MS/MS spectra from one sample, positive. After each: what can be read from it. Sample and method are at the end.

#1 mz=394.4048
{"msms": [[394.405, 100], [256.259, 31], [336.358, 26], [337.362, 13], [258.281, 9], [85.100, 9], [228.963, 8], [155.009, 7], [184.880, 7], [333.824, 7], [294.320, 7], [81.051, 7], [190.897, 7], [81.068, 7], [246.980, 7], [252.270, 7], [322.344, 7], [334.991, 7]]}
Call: Small ions: 85.100 C6H13+. No formula scored well. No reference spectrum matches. Observed at 12.2 min.

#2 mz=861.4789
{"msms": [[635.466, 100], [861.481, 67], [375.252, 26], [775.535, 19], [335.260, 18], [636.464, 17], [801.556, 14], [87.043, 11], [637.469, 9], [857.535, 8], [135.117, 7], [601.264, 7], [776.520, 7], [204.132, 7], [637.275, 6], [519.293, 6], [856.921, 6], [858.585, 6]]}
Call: Small ions: 135.117 C10H15+, 87.043 C4H7O2+. No formula scored well. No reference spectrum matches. Observed at 13.0 min.

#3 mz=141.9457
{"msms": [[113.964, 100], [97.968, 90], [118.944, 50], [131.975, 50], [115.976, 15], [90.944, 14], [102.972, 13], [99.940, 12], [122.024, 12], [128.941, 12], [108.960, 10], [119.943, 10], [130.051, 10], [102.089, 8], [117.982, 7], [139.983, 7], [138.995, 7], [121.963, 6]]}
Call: Likely inorganic or metal-containing ion. Observed at 15.0 min.

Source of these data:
Organism: Citrus sinensis
MS platform: maXis 4G
Preparation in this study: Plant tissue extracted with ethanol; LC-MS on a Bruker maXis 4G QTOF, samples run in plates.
Sample: genotype: rootstock: 897 (Cleo x Flying Dragon Trifoliate); hlb disease rating: 2.5; material: Leaf; strain: Ruby Red; health: Survivor
Title: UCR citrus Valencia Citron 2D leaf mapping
